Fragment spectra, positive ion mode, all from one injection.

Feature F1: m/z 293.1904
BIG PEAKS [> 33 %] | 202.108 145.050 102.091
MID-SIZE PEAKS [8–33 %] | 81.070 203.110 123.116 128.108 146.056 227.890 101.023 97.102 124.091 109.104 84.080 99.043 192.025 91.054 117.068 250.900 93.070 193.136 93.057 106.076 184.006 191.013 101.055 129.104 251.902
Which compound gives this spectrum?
By mass alone: 97.102 C7H13+, 84.080 C5H10N+. It comes off at 2.6 min.

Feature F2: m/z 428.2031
BIG PEAKS [> 33 %] | 184.073 [C5H15NO4P+]
MID-SIZE PEAKS [8–33 %] | 104.105 [C5H14NO+] 410.194 [C17H33NO8P+] 327.064 102.061 125.000 [C2H6O4P+] 370.282 97.029 [C5H5O2+] 86.095 [C5H12N+] 185.079 175.926 94.064 [C6H8N+] 176.113 182.008 [C7H4NO5+] 258.108 [C8H21NO6P+] 80.948 360.833 114.050 229.998 139.110 [C9H15O+] 171.100 [C9H15O3+] 197.957
SMALL PEAKS [≤ 8 %] | 185.010 396.791 143.003 182.958 199.142 328.882
Best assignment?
Tentative composition C17H35NO9P+. It comes off at 3.0 min.

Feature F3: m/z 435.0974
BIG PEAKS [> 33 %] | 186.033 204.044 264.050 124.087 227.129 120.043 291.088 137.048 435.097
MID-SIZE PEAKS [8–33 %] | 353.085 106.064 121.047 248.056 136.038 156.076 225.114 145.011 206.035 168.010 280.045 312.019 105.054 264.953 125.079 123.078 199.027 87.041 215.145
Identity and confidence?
Candidate ion formulas, none certain: C18H19N4O7S+ (100% of fragment height). By mass alone: 105.054 C4H9O3+. It comes off at 3.1 min.

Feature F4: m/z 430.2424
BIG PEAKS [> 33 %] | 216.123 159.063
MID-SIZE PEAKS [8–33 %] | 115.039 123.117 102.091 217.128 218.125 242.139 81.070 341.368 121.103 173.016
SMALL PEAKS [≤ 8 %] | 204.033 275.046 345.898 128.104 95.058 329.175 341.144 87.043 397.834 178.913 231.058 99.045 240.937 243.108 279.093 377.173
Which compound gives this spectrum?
By mass alone: 121.103 C9H13+, 87.043 C4H7O2+. It comes off at 3.4 min.

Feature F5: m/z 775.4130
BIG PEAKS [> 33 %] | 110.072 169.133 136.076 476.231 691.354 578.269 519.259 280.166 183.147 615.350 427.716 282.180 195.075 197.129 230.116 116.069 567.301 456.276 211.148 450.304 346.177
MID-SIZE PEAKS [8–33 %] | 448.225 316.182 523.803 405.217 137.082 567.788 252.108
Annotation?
By mass alone: 116.069 C5H10NO2+. It comes off at 3.5 min.

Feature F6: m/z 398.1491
BIG PEAKS [> 33 %] | 182.049 266.106
MID-SIZE PEAKS [8–33 %] | 157.019 [C4H5N4OS+] 248.098 101.025 133.937 133.071 398.146 [C16H24N5O5S+ precursor] 179.035 338.228 156.079 [C11H10N+] 267.051 352.395 116.990 194.046 94.066 [C6H8N+] 191.106 [C12H15O2+] 241.045 [C13H9N2OS+] 301.671 142.068 [C7H12NS+] 212.090 160.970 193.057 [C4H9N4O5+] 227.791 280.879 135.067 [C6H7N4+] 232.026 272.152
Identity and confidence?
Tentative composition C16H24N5O5S+. It comes off at 3.5 min.
Chance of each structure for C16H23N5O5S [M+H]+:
2-Methylthioribosyl-trans-zeatin, CSc1nc(NCC=C(C)CO)c2ncn(C3OC(CO)C(O)C3O)c2n1, p=0.40
CSc1nc(NC(O)C=C(C)C)c2ncn(C3OC(CO)C(O)C3O)c2n1, p=0.03
not listed, p=0.57

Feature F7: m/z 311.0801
BIG PEAKS [> 33 %] | 156.076 [C6H10N3O2+ (piece *Nc1cc(OC)nc(OC)n1)] 108.044 [C6H6NO+] 173.050 [C5H9N4OS+] 156.009 209.072 218.022
MID-SIZE PEAKS [8–33 %] | 311.078 [C12H15N4O4S+ precursor] 230.080 245.101 [C12H13N4O2+] 155.038 191.058 92.048 [C6H6N+ (piece *c1ccc(N)cc1)] 127.049 [C5H7N2O2+] 141.060 157.019 99.065 123.044 [C7H7O2+] 154.059 [C6H8N3O2+ (piece *Nc1cc(OC)nc(OC)n1)] 152.064 131.089 156.038 210.074 201.094 136.925 225.018 137.050 116.990 202.976
What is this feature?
Likely Sulfadimethoxine, COc1cc(NS(=O)(=O)c2ccc(N)cc2)nc(OC)n1 (C12H14N4O4S, [M+H]+). It comes off at 3.8 min.
Chance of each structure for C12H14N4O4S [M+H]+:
Sulfadimethoxine, COc1cc(NS(=O)(=O)c2ccc(N)cc2)nc(OC)n1, p=0.71
sulphamoprine, COc1cc(OC)nc(NS(=O)(=O)c2ccc(N)cc2)n1, p=0.14
Sulfadoxine, COc1ncnc(NS(=O)(=O)c2ccc(N)cc2)c1OC, p=0.10
not listed, p=0.05

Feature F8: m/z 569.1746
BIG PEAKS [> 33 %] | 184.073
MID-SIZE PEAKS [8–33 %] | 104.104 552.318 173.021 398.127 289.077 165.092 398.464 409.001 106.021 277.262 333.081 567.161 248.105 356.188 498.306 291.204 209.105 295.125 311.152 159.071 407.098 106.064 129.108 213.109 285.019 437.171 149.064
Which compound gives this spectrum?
Candidate ion formulas, none certain: C24H33N4O8S2+ (86% of fragment height). It comes off at 4.2 min.

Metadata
Sample origin: Homo sapiens
MS platform: maXis
Study design: Human breast milk was extracted with different solvents (methanol and ethanol at 50% and 80%) to compare extraction efficiency. Samples were analysed by C18 reversed-phase UHPLC-MS/MS in positive mode.
Method: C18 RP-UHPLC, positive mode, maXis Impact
Material: breast milk
Extract: 80% methanol
Title: Breast Milk metabolomics - Solvent Screen - take 2
Tags: human samples, breast milk
MassIVE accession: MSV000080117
